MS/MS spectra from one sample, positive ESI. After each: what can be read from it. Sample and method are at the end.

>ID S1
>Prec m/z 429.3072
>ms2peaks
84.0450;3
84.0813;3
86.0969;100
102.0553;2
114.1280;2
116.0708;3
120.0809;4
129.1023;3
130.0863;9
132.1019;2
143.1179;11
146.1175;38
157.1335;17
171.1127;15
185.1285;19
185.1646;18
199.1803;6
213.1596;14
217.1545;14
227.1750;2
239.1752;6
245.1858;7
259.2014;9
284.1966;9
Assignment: Likely formula C21H40N4O5 ([M+H]+, ion C21H41N4O5+). Retention time: 5.5 min.
Peak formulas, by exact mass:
- 284.1966: C14H26N3O3+
- 259.2014: C13H27N2O3+
- 245.1858: C12H25N2O3+
- 239.1752: C13H23N2O2+
- 217.1545: C10H21N2O3+
- 213.1596: C11H21N2O2+
- 199.1803: C11H23N2O+
- 185.1646: C10H21N2O+
- 185.1285: C9H17N2O2+
- 171.1127: C8H15N2O2+
- 157.1335: C8H17N2O+
- 146.1175: C7H16NO2+
- 143.1179: C7H15N2O+
- 130.0863: C6H12NO2+
- 86.0969: C5H12N+

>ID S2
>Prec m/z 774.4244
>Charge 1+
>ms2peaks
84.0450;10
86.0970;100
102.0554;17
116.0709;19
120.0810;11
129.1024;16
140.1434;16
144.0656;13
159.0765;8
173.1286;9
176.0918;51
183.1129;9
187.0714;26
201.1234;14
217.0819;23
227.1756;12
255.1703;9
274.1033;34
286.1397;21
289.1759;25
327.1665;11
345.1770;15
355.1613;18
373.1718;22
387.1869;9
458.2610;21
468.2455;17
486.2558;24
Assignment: Small ions: 173.1286 C8H17N2O2+, 159.0765 C6H11N2O3+, 144.0656 C6H10NO3+, 140.1434 C9H18N+, 129.1024 C6H13N2O+, 116.0709 C5H10NO2+, 102.0554 C4H8NO2+, 86.0970 C5H12N+, 84.0450 C4H6NO+. Formula: undetermined. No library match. Retention time: 5.4 min.

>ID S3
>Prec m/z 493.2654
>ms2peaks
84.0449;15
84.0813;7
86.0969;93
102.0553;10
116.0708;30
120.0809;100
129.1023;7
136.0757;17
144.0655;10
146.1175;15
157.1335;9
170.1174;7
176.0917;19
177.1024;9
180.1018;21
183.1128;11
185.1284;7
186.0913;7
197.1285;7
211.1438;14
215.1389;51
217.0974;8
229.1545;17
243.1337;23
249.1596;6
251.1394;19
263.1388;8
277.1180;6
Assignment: Best ion formula, uncertain: C24H37N4O7+. Retention time: 5.4 min.
Peak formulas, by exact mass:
- 277.1180: C14H17N2O4+
- 263.1388: C14H19N2O3+
- 251.1394: C13H19N2O3+
- 249.1596: C14H21N2O2+
- 243.1337: C11H19N2O4+
- 229.1545: C11H21N2O3+
- 217.0974: C12H13N2O2+
- 215.1389: C10H19N2O3+
- 211.1438: C11H19N2O2+
- 197.1285: C10H17N2O2+
- 186.0913: C12H12NO+
- 185.1284: C9H17N2O2+
- 183.1128: C9H15N2O2+
- 180.1018: C10H14NO2+
- 177.1024: C10H13N2O+
- 176.0917: C7H14NO4+
- 170.1174: C9H16NO2+
- 157.1335: C8H17N2O+
- 146.1175: C7H16NO2+
- 144.0655: C6H10NO3+
- 136.0757: C8H10NO+
- 129.1023: C6H13N2O+
- 116.0708: C5H10NO2+
- 102.0553: C4H8NO2+
- 86.0969: C5H12N+
- 84.0813: C5H10N+
- 84.0449: C4H6NO+

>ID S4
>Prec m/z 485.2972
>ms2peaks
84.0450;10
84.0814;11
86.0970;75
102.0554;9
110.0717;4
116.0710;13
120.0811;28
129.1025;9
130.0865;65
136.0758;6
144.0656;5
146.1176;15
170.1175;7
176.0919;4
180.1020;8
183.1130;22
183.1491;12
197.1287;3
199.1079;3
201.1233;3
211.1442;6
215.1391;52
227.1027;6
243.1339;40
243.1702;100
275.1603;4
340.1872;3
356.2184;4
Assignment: Likely formula C23H40N4O7 ([M+H]+, ion C23H41N4O7+). Retention time: 5.6 min.
Peak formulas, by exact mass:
- 243.1702: C12H23N2O3+
- 243.1339: C11H19N2O4+
- 227.1027: C10H15N2O4+
- 215.1391: C10H19N2O3+
- 211.1442: C11H19N2O2+
- 183.1491: C10H19N2O+
- 183.1130: C9H15N2O2+
- 180.1020: C10H14NO2+
- 170.1175: C9H16NO2+
- 146.1176: C7H16NO2+
- 144.0656: C6H10NO3+
- 136.0758: C8H10NO+
- 130.0865: C6H12NO2+
- 129.1025: C6H13N2O+
- 116.0710: C5H10NO2+
- 102.0554: C4H8NO2+
- 86.0970: C5H12N+
- 84.0814: C5H10N+
- 84.0450: C4H6NO+

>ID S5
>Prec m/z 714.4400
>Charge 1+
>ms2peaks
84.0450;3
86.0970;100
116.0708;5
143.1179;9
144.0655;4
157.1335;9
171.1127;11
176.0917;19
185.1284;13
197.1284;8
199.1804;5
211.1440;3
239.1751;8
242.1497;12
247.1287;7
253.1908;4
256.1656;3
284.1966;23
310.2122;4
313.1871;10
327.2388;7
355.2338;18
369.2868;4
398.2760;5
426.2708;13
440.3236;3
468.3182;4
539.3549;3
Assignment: Small ions: 171.1127 C8H15N2O2+, 157.1335 C8H17N2O+, 143.1179 C7H15N2O+, 116.0708 C5H10NO2+, 86.0970 C5H12N+. Formula: undetermined. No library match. Retention time: 5.6 min.

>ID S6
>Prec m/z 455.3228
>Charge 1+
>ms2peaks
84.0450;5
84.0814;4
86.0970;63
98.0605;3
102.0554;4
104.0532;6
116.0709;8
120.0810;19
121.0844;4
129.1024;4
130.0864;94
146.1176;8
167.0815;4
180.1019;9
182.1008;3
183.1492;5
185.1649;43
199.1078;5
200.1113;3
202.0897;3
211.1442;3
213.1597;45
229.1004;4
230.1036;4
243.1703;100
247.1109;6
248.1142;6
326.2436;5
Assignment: Likely formula C23H42N4O5 ([M+H]+, ion C23H43N4O5+). Retention time: 5.6 min.
Peak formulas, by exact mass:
- 326.2436: C17H32N3O3+
- 243.1703: C12H23N2O3+
- 213.1597: C11H21N2O2+
- 199.1078: C9H15N2O3+
- 185.1649: C10H21N2O+
- 183.1492: C10H19N2O+
- 180.1019: C10H14NO2+
- 146.1176: C7H16NO2+
- 130.0864: C6H12NO2+
- 116.0709: C5H10NO2+
- 86.0970: C5H12N+
- 84.0450: C4H6NO+

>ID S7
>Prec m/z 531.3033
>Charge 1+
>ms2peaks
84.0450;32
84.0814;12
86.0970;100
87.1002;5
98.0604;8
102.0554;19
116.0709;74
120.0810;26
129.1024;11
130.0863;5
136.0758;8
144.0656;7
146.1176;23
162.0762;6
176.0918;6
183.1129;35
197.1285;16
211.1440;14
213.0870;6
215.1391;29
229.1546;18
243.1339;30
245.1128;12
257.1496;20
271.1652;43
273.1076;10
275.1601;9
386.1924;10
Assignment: Best ion formula, uncertain: C24H43N4O9+. This scan alone may not settle the call. Retention time: 5.7 min.
Peak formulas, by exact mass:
- 386.1924: C17H28N3O7+
- 275.1601: C12H23N2O5+
- 273.1076: C11H17N2O6+
- 271.1652: C13H23N2O4+
- 257.1496: C12H21N2O4+
- 245.1128: C10H17N2O5+
- 243.1339: C11H19N2O4+
- 229.1546: C11H21N2O3+
- 215.1391: C10H19N2O3+
- 213.0870: C9H13N2O4+
- 211.1440: C11H19N2O2+
- 197.1285: C10H17N2O2+
- 183.1129: C9H15N2O2+
- 176.0918: C7H14NO4+
- 162.0762: C6H12NO4+
- 146.1176: C7H16NO2+
- 144.0656: C6H10NO3+
- 136.0758: C8H10NO+
- 130.0863: C6H12NO2+
- 129.1024: C6H13N2O+
- 116.0709: C5H10NO2+
- 102.0554: C4H8NO2+
- 98.0604: C5H8NO+
- 86.0970: C5H12N+
- 84.0814: C5H10N+
- 84.0450: C4H6NO+

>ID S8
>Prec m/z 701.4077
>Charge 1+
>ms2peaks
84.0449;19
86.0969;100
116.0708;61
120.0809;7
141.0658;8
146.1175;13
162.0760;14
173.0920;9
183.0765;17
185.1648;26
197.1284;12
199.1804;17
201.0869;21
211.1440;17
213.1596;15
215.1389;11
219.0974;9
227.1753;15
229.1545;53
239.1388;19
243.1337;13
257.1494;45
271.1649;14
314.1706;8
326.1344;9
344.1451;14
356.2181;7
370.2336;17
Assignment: Small ions: 173.0920 C7H13N2O3+, 162.0760 C6H12NO4+, 146.1175 C7H16NO2+, 141.0658 C6H9N2O2+, 116.0708 C5H10NO2+, 86.0969 C5H12N+, 84.0449 C4H6NO+. Tentative formulas, best first: C41H54FN4O5+ 0.35. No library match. Retention time: 5.7 min.

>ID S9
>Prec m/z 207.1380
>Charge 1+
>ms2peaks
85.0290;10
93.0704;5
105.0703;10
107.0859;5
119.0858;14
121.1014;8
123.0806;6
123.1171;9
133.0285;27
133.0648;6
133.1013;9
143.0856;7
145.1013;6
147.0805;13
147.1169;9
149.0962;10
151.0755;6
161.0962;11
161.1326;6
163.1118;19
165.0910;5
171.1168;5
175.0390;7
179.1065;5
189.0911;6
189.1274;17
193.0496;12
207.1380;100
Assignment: The ion is C13H19O2+. Retention time: 5.9 min.
Peak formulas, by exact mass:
- 207.1380: precursor
- 189.1274: C13H17O+
- 179.1065: C11H15O2+
- 171.1168: C13H15+
- 165.0910: C10H13O2+
- 163.1118: C11H15O+
- 161.1326: C12H17+
- 161.0962: C11H13O+
- 151.0755: C9H11O2+
- 149.0962: C10H13O+
- 147.1169: C11H15+
- 147.0805: C10H11O+
- 145.1013: C11H13+
- 143.0856: C11H11+
- 133.1013: C10H13+
- 133.0648: C9H9O+
- 123.1171: C9H15+
- 123.0806: C8H11O+
- 121.1014: C9H13+
- 119.0858: C9H11+
- 107.0859: C8H11+
- 105.0703: C8H9+
- 93.0704: C7H9+
- 85.0290: C4H5O2+

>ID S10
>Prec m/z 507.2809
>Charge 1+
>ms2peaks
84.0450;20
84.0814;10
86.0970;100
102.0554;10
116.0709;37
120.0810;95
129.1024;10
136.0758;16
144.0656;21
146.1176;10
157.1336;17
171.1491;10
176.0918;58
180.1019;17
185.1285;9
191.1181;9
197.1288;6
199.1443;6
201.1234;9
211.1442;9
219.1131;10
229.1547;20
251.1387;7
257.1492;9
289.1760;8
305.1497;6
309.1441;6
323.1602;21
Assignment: Likely formula C25H38N4O7 ([M+H]+, ion C25H39N4O7+). Likely class: Polypeptides. This scan alone may not settle the call. Retention time: 5.5 min.
Peak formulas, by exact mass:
- 323.1602: C16H23N2O5+
- 309.1441: C15H21N2O5+
- 305.1497: C16H21N2O4+
- 289.1760: C13H25N2O5+
- 257.1492: C12H21N2O4+
- 251.1387: C13H19N2O3+
- 229.1547: C11H21N2O3+
- 219.1131: C12H15N2O2+
- 211.1442: C11H19N2O2+
- 201.1234: C9H17N2O3+
- 199.1443: C10H19N2O2+
- 197.1288: C10H17N2O2+
- 191.1181: C11H15N2O+
- 185.1285: C9H17N2O2+
- 180.1019: C10H14NO2+
- 176.0918: C7H14NO4+
- 171.1491: C9H19N2O+
- 157.1336: C8H17N2O+
- 146.1176: C7H16NO2+
- 144.0656: C6H10NO3+
- 136.0758: C8H10NO+
- 129.1024: C6H13N2O+
- 116.0709: C5H10NO2+
- 102.0554: C4H8NO2+
- 86.0970: C5H12N+
- 84.0814: C5H10N+
- 84.0450: C4H6NO+

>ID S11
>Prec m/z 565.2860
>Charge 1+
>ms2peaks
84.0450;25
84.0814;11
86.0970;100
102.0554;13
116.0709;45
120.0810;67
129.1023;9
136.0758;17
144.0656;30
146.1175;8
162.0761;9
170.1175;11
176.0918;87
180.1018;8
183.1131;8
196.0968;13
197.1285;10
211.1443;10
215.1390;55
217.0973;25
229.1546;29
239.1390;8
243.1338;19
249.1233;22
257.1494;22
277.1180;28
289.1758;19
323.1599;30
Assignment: Likely formula C27H40N4O9 ([M+H]+, ion C27H41N4O9+). Retention time: 5.8 min.
Peak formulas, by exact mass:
- 323.1599: C16H23N2O5+
- 289.1758: C13H25N2O5+
- 277.1180: C14H17N2O4+
- 257.1494: C12H21N2O4+
- 249.1233: C13H17N2O3+
- 243.1338: C11H19N2O4+
- 239.1390: C12H19N2O3+
- 229.1546: C11H21N2O3+
- 217.0973: C12H13N2O2+
- 215.1390: C10H19N2O3+
- 211.1443: C11H19N2O2+
- 197.1285: C10H17N2O2+
- 196.0968: C10H14NO3+
- 183.1131: C9H15N2O2+
- 180.1018: C10H14NO2+
- 176.0918: C7H14NO4+
- 170.1175: C9H16NO2+
- 162.0761: C6H12NO4+
- 146.1175: C7H16NO2+
- 144.0656: C6H10NO3+
- 136.0758: C8H10NO+
- 129.1023: C6H13N2O+
- 116.0709: C5H10NO2+
- 102.0554: C4H8NO2+
- 86.0970: C5H12N+
- 84.0814: C5H10N+
- 84.0450: C4H6NO+

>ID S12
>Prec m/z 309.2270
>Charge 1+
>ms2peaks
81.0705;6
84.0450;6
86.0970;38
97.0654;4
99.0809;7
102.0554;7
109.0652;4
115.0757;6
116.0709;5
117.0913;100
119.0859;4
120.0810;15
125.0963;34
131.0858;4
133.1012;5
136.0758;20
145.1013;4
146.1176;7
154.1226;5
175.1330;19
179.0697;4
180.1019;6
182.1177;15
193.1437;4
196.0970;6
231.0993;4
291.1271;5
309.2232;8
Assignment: Small ions: 154.1226 C9H16NO+, 146.1176 C7H16NO2+, 136.0758 C8H10NO+, 117.0913 C6H13O2+, 116.0709 C5H10NO2+, 102.0554 C4H8NO2+, 99.0809 C6H11O+, 86.0970 C5H12N+, 84.0450 C4H6NO+. Formula: undetermined. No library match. Retention time: 5.5 min.

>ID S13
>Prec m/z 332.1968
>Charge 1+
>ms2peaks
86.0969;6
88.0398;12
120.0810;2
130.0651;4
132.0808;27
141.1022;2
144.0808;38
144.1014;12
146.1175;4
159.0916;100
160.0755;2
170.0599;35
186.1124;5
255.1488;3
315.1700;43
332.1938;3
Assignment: [M+H]+ of C18H25N3O3; probably COC(=O)C(CC(C)C)NC(=O)C(N)Cc1c[nH]c2ccccc12 or a near isomer. Likely class: Carboxylic acids and derivatives. Retention time: 5.6 min.
Chance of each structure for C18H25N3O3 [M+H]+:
- COC(=O)C(CC(C)C)NC(=O)C(N)Cc1c[nH]c2ccccc12, p=0.74
- something else, p=0.26
Peak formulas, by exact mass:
- 332.1938: precursor
- 315.1700: C18H23N2O3+
- 186.1124: C9H16NO3+
- 170.0599: C11H8NO+
- 159.0916: C10H11N2+
- 146.1175: C7H16NO2+
- 144.1014: C7H14NO2+
- 144.0808: C10H10N+
- 132.0808: C9H10N+
- 130.0651: C9H8N+
- 88.0398: C3H6NO2+
- 86.0969: C5H12N+

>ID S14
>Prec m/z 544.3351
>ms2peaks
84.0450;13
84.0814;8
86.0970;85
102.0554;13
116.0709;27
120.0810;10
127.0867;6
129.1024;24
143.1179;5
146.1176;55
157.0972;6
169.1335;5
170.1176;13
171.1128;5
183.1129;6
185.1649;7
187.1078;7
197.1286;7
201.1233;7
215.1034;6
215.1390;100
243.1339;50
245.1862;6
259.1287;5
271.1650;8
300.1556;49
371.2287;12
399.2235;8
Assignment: Best ion formula, uncertain: C25H46N5O8+. Retention time: 5.7 min.
Peak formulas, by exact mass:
- 399.2235: C18H31N4O6+
- 371.2287: C17H31N4O5+
- 300.1556: C13H22N3O5+
- 271.1650: C13H23N2O4+
- 259.1287: C11H19N2O5+
- 245.1862: C12H25N2O3+
- 243.1339: C11H19N2O4+
- 215.1390: C10H19N2O3+
- 215.1034: C9H15N2O4+
- 201.1233: C9H17N2O3+
- 197.1286: C10H17N2O2+
- 187.1078: C8H15N2O3+
- 185.1649: C10H21N2O+
- 183.1129: C9H15N2O2+
- 171.1128: C8H15N2O2+
- 170.1176: C9H16NO2+
- 169.1335: C9H17N2O+
- 157.0972: C7H13N2O2+
- 146.1176: C7H16NO2+
- 143.1179: C7H15N2O+
- 129.1024: C6H13N2O+
- 127.0867: C6H11N2O+
- 116.0709: C5H10NO2+
- 102.0554: C4H8NO2+
- 86.0970: C5H12N+
- 84.0814: C5H10N+
- 84.0450: C4H6NO+

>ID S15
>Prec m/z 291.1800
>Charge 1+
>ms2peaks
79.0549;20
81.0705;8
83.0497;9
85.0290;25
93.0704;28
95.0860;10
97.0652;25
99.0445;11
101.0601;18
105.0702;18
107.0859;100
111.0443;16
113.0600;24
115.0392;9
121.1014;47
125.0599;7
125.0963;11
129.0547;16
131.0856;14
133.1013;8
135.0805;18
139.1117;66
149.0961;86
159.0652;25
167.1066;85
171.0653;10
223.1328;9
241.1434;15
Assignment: Likely formula C14H26O6 ([M+H]+, ion C14H27O6+). Retention time: 5.6 min.
Peak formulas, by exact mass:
- 241.1434: C13H21O4+
- 223.1328: C13H19O3+
- 159.0652: C7H11O4+
- 149.0961: C10H13O+
- 139.1117: C9H15O+
- 135.0805: C9H11O+
- 133.1013: C10H13+
- 131.0856: C10H11+
- 129.0547: C6H9O3+
- 125.0963: C8H13O+
- 125.0599: C7H9O2+
- 121.1014: C9H13+
- 115.0392: C5H7O3+
- 113.0600: C6H9O2+
- 111.0443: C6H7O2+
- 107.0859: C8H11+
- 105.0702: C8H9+
- 101.0601: C5H9O2+
- 99.0445: C5H7O2+
- 97.0652: C6H9O+
- 95.0860: C7H11+
- 93.0704: C7H9+
- 85.0290: C4H5O2+
- 83.0497: C5H7O+
- 81.0705: C6H9+
- 79.0549: C6H7+

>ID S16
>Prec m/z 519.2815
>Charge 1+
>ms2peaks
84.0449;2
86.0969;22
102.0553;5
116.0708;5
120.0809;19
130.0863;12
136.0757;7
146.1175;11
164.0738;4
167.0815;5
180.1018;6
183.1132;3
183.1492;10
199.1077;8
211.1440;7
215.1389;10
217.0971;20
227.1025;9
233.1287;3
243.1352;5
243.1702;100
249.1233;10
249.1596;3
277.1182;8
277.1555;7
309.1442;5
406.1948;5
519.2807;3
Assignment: Small ions: 146.1175 C7H16NO2+, 136.0757 C8H10NO+, 130.0863 C6H12NO2+, 86.0969 C5H12N+. Tentative formulas, best first: C26H39N4O7+ 0.28. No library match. Retention time: 5.8 min.

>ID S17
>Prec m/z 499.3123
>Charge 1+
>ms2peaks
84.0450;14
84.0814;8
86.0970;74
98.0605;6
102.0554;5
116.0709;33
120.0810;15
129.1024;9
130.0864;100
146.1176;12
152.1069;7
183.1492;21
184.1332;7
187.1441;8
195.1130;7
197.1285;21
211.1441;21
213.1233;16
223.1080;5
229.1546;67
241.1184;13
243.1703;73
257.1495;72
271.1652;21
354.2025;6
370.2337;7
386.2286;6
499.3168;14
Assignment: Best ion formula, uncertain: C24H43N4O7+. Retention time: 5.8 min.
Peak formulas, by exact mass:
- 499.3168: precursor
- 386.2286: C18H32N3O6+
- 370.2337: C18H32N3O5+
- 354.2025: C17H28N3O5+
- 271.1652: C13H23N2O4+
- 257.1495: C12H21N2O4+
- 243.1703: C12H23N2O3+
- 241.1184: C11H17N2O4+
- 229.1546: C11H21N2O3+
- 223.1080: C11H15N2O3+
- 213.1233: C10H17N2O3+
- 211.1441: C11H19N2O2+
- 197.1285: C10H17N2O2+
- 195.1130: C10H15N2O2+
- 187.1441: C9H19N2O2+
- 184.1332: C10H18NO2+
- 183.1492: C10H19N2O+
- 152.1069: C9H14NO+
- 146.1176: C7H16NO2+
- 130.0864: C6H12NO2+
- 129.1024: C6H13N2O+
- 116.0709: C5H10NO2+
- 102.0554: C4H8NO2+
- 98.0605: C5H8NO+
- 86.0970: C5H12N+
- 84.0814: C5H10N+
- 84.0450: C4H6NO+

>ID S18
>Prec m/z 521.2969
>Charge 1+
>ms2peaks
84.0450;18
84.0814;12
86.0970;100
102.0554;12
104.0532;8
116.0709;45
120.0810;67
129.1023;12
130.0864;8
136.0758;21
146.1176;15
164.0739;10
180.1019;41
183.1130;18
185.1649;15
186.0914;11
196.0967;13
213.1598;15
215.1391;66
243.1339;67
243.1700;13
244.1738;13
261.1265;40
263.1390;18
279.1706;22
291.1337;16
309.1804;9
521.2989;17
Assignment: Likely formula C26H40N4O7 ([M+H]+, ion C26H41N4O7+). This scan alone may not settle the call. Retention time: 5.8 min.
Peak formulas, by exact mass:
- 521.2989: precursor
- 309.1804: C16H25N2O4+
- 291.1337: C15H19N2O4+
- 279.1706: C15H23N2O3+
- 263.1390: C14H19N2O3+
- 261.1265: C17H15N3+•
- 243.1700: C12H23N2O3+
- 243.1339: C11H19N2O4+
- 215.1391: C10H19N2O3+
- 213.1598: C11H21N2O2+
- 196.0967: C10H14NO3+
- 186.0914: C12H12NO+
- 185.1649: C10H21N2O+
- 183.1130: C9H15N2O2+
- 180.1019: C10H14NO2+
- 146.1176: C7H16NO2+
- 136.0758: C8H10NO+
- 130.0864: C6H12NO2+
- 129.1023: C6H13N2O+
- 116.0709: C5H10NO2+
- 102.0554: C4H8NO2+
- 86.0970: C5H12N+
- 84.0814: C5H10N+
- 84.0450: C4H6NO+

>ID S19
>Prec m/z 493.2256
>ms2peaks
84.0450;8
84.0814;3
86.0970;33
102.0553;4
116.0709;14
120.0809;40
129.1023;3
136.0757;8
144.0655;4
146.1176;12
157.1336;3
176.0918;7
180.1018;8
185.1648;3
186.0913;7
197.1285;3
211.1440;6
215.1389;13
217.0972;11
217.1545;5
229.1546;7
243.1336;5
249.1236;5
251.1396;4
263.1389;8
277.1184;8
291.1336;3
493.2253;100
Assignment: Small ions: 157.1336 C8H17N2O+, 146.1176 C7H16NO2+, 144.0655 C6H10NO3+, 136.0757 C8H10NO+, 129.1023 C6H13N2O+, 116.0709 C5H10NO2+, 102.0553 C4H8NO2+, 86.0970 C5H12N+, 84.0814 C5H10N+, 84.0450 C4H6NO+. Tentative formulas, best first: C18H33N6O10+ 0.09. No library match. Retention time: 5.5 min.

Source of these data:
Species named by the depositors: Lingulodinium
Acquired on: Q Exactive
Run details: material: seawater dissolved organic matter (PPL extracted); method: positive mode; setting: coastal pier, red tide bloom
Dataset: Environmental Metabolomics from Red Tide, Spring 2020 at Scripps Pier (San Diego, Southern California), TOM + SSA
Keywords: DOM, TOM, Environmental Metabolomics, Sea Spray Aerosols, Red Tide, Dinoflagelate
